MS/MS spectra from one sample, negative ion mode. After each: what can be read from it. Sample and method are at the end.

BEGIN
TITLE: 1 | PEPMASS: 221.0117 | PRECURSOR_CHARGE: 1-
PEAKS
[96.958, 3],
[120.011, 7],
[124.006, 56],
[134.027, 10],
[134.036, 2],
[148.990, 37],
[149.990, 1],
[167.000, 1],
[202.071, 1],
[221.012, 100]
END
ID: Tentative formulas, best first: C9H6N2O3P- 0.09. Observed at 1.4 min. Energy setting: 30.

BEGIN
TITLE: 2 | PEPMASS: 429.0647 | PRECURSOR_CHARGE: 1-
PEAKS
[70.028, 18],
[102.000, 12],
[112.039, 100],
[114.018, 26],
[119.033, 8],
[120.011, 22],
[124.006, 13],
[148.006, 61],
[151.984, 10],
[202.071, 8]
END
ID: Low-mass fragments fit 114.018 C4H4NO3-, 70.028 C3H4NO-. Observed at 1.4 min. Energy setting: 30.

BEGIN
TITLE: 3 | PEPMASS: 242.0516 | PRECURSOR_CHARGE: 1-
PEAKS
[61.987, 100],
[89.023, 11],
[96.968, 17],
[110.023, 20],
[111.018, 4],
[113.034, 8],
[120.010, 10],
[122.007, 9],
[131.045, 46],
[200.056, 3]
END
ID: Low-mass fragments fit 89.023 C3H5O3-. Observed at 1.4 min. Energy setting: 30.

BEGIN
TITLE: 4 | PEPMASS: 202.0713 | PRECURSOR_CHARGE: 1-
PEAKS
[59.012, 19] (C2H3O2- (C6H9NO3 lost)),
[89.023, 64] (C3H5O3- (C5H7NO2 lost)),
[114.055, 29] (C5H8NO2- (C3H4O3 lost)),
[115.019, 100],
[131.045, 21],
[140.071, 89] (C7H10NO2- (CH2O3 lost)),
[142.013, 25] (C5H4NO4- (C3H8O lost)),
[145.061, 53],
[158.081, 36] (C7H12NO3- (CO2 lost)),
[184.061, 68] (C8H10NO4- (H2O lost))
END
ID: Best ion formula, uncertain: C8H12NO5-. Observed at 1.4 min. Energy setting: 30.

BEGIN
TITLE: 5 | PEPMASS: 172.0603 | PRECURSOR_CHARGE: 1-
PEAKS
[72.007, 5] (C2H2NO2- (C5H8O2 lost)),
[74.023, 3],
[89.023, 3],
[104.034, 100] (C3H6NO3- (C4H4O lost)),
[105.037, 2]
END
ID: Likely formula C7H11NO4 ([M-H]-, ion C7H10NO4-). Likely class: Carboxylic acids and derivatives. The spectrum may be mixed. Observed at 1.5 min. Energy setting: 30.
Possible structures for C7H11NO4 [M-H]- (probability): 2-[[(E)-but-2-enoyl]amino]-3-hydroxypropanoic acid, CC=CC(=O)NC(CO)C(=O)O (in silico): 0.15 | something else: 0.85

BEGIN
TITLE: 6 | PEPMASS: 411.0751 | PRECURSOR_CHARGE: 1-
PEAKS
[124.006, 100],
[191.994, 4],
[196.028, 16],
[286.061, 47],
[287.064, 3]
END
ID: Tentative formulas, best first: C19H15N4O5S- 0.18. Observed at 1.5 min. Energy setting: 30.

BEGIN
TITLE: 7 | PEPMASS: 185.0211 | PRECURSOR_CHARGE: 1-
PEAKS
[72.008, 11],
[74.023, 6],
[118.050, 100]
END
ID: Composition C4H10O6P-; not identified further. A better scan would help confirm this. Observed at 1.5 min. Energy setting: 30.

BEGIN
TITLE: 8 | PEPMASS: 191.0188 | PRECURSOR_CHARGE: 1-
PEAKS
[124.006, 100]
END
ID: Composition C6H7O7-; not identified further. A better scan would help confirm this. Much of the strong signal is not assigned to this ion. Observed at 1.5 min. Energy setting: 30.

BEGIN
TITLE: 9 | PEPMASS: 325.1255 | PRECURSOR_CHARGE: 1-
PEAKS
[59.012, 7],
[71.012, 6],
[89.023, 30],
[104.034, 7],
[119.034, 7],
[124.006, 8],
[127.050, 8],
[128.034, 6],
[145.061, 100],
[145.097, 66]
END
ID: Mass differences fit C6H12O6 to 145.061. Low-mass fragments fit 104.034 C3H6NO3-, 89.023 C3H5O3-, 71.012 C3H3O2-, 59.012 C2H3O2-. Possible markers: 89.023 (lactate). Observed at 1.5 min. Energy setting: 30.

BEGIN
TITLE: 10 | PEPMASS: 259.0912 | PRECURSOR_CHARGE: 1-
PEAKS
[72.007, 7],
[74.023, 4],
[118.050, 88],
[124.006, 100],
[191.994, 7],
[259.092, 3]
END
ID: Low-mass fragments fit 118.050 C4H8NO3-, 72.007 C2H2NO2-. Observed at 1.5 min. Energy setting: 30.

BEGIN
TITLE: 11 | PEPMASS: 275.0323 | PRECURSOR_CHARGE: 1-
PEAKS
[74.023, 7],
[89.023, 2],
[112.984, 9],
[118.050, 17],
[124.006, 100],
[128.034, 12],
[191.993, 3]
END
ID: Tentative formulas, best first: C10H9F2N2O3S- 0.66. If right, neutral C10H10F2N2O3S, [M-H]-. Assuming C10H9F2N2O3S-: assigned ions: 124.006 C2H6NO3S-, 118.050 C4H8NO3-, 112.984 C5H2FS-, 74.023 C2H4NO2-. Observed at 1.5 min. Energy setting: 30.

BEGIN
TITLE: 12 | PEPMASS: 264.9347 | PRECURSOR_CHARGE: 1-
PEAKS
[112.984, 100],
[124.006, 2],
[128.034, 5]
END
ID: Reads as inorganic or metal-containing ion. Observed at 1.5 min. Energy setting: 30.

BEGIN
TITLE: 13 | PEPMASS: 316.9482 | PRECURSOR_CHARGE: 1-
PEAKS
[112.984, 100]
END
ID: Likely salt cluster ion: C5H5O10Na4-. Observed at 1.5 min. Energy setting: 30.

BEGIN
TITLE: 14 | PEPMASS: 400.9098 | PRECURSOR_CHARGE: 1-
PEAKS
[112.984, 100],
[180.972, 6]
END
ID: Likely salt cluster ion: C6H6O12Na4K-. Observed at 1.5 min. Energy setting: 30.

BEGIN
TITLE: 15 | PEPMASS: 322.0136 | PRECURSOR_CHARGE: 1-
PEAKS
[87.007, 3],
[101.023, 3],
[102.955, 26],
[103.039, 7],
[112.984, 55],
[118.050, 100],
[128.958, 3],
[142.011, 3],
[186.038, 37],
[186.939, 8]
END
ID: Low-mass fragments fit 118.050 C4H8NO3-, 103.039 C4H7O3-. Tentative formulas, best first: C9H12N3O6S2- 0.11. Observed at 1.5 min. Energy setting: 30.

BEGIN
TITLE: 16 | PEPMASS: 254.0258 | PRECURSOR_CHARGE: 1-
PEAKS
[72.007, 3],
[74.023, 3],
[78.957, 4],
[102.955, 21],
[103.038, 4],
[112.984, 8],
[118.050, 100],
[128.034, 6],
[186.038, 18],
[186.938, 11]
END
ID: Low-mass fragments fit 118.050 C4H8NO3-. Tentative formulas, best first: C6H12N3O4S2- 0.21. Observed at 1.5 min. Energy setting: 30.

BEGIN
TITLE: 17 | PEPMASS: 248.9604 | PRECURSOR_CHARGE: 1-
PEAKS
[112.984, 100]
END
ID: Likely salt cluster ion: C4O4F6Na-. Observed at 1.5 min. Energy setting: 30.

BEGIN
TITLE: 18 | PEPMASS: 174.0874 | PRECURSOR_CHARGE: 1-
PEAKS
[89.023, 9] (C3H5O3- (C3H7N3 lost)),
[102.055, 5] (C4H8NO2- (*CCC(N)C(=O)O)),
[131.081, 100] (C5H11N2O2- (HNCO lost)),
[132.085, 11],
[146.960, 3],
[156.077, 3]
END
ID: [M-H]- of C6H13N3O3, probably Citrulline, NC(=O)NCCCC(N)C(=O)O. Observed at 1.5 min. Energy setting: 30.
Possible structures for C6H13N3O3 [M-H]- (probability): Citrulline, NC(=O)NCCCC(N)C(=O)O: 0.79 | something else: 0.21

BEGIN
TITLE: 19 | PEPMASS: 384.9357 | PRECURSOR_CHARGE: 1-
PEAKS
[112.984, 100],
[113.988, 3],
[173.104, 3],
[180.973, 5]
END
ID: Likely salt cluster ion: C6O6F9Na2-. Observed at 1.6 min. Energy setting: 30.

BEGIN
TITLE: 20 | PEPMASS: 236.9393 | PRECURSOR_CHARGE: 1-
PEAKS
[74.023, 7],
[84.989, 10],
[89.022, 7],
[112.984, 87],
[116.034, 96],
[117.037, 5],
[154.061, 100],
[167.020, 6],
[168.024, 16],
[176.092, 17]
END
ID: No annotation. Observed at 1.6 min. Energy setting: 30.

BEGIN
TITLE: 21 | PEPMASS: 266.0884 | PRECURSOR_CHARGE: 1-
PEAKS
[59.012, 37] (C2H3O2-),
[88.039, 59] (C3H6NO2- (C6H10O6 lost)),
[89.023, 29] (C3H5O3- (C6H11NO5 lost)),
[100.039, 27] (C4H6NO2- (C5H10O6 lost)),
[101.023, 48] (C4H5O3- (C5H11NO5 lost)),
[112.984, 23],
[119.034, 78] (C4H7O4- (C5H9NO4 lost)),
[130.061, 100],
[154.061, 24],
[198.049, 14]
END
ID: Best ion formula, uncertain: C9H16NO8-. Observed at 1.6 min. Energy setting: 30.

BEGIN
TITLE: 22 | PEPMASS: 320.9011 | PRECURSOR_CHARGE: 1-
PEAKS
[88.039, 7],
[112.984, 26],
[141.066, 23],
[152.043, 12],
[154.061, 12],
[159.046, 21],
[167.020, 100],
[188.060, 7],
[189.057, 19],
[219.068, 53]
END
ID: Reads as inorganic or metal-containing ion. A better scan would help confirm this. The spectrum may be mixed. Observed at 1.6 min. Energy setting: 30.

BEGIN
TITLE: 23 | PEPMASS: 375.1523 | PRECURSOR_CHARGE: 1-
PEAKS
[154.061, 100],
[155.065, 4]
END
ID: Tentative formulas, best first: C19H23N2O6- 0.25. Observed at 1.6 min. Energy setting: 30.

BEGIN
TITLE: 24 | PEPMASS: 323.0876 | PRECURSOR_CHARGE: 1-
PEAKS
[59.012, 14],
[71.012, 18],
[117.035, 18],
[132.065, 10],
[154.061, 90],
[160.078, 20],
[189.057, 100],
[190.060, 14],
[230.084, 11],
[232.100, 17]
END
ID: Low-mass fragments fit 132.065 C5H10NO3-, 71.012 C3H3O2-, 59.012 C2H3O2-. Tentative formulas, best first: C15H16FN2O3S- 0.47. Observed at 1.6 min. Energy setting: 30.

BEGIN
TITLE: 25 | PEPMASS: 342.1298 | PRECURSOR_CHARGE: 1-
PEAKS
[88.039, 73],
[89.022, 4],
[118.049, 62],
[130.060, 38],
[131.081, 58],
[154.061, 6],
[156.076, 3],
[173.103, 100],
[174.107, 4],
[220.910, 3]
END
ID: Tentative formulas, best first: C14H20N3O7- 0.54. If right, neutral C14H21N3O7, [M-H]-. Assuming C14H20N3O7-: main product ions: 154.061 C6H8N3O2-, 131.081 C5H11N2O2-, 130.060 C4H8N3O2-, 118.049 C4H8NO3-, 88.039 C3H6NO2-. Observed at 1.6 min. Energy setting: 30.

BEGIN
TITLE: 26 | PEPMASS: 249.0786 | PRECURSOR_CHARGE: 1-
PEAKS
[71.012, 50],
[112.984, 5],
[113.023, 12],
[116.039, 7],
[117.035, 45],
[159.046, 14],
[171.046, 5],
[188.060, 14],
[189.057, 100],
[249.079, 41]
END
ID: Mass differences fit C2H4O2 to 189.057, C5H8O4 to 117.035. Low-mass fragments fit 71.012 C3H3O2-. Observed at 1.6 min. Energy setting: 30.

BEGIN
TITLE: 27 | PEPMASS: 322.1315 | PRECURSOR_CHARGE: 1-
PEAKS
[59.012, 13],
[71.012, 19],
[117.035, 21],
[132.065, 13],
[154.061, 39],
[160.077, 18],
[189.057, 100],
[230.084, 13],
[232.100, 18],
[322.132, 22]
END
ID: Mass differences fit C6H10O5 to 160.077. Tentative formulas, best first: C13H24NO6S- 0.80. If right, neutral C13H25NO6S, [M-H]-. Assuming C13H24NO6S-: fragments: 232.100 C10H18NO3S-, 230.084 C10H16NO3S-, 189.057 C8H13O3S-, 160.077 C7H14NOS-, 132.065 C5H10NO3-, 117.035 C8H5O-, 71.012 C3H3O2-, 59.012 C2H3O2-. Observed at 1.6 min. Energy setting: 30.

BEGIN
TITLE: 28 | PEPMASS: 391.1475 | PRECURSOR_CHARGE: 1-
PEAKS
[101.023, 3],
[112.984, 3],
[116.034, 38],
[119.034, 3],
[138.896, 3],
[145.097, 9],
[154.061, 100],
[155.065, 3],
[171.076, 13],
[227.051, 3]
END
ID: Low-mass fragments fit 116.034 C4H6NO3-. Observed at 1.6 min. Energy setting: 30.

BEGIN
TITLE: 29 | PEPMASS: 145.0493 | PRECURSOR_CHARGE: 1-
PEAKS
[57.033, 43] (C3H5O- (C3H4O3 lost)),
[71.012, 20] (C3H3O2- (C3H6O2 lost)),
[83.049, 23] (C5H7O- (CH2O3 lost)),
[100.039, 15],
[101.059, 48] (C5H9O2- (CO2 lost)),
[102.055, 57],
[127.039, 42] (C6H7O3- (H2O lost)),
[127.050, 27],
[128.034, 33],
[145.049, 100] (precursor)
END
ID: Composition C6H9O4-; not identified further. The spectrum may be mixed. Observed at 1.7 min. Energy setting: 30.

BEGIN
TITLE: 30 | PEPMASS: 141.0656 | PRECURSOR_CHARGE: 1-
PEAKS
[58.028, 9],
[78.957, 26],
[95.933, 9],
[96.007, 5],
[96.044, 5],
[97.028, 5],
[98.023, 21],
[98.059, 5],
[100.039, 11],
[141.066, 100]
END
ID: Mass differences fit HNCO to 98.059, CH3NO to 96.044, C2H7N to 96.007. Low-mass fragments fit 58.028 C2H4NO-. Observed at 1.7 min. Energy setting: 30.

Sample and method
Species: Mus musculus
MS platform: Thermo Q Exactive Orbitrap
Strain: C57BL/6
Time: day 21 after surgery
Material: kidney
Treatment: unilateral ischemia-reperfusion (UIR)
Method: negative mode
Title: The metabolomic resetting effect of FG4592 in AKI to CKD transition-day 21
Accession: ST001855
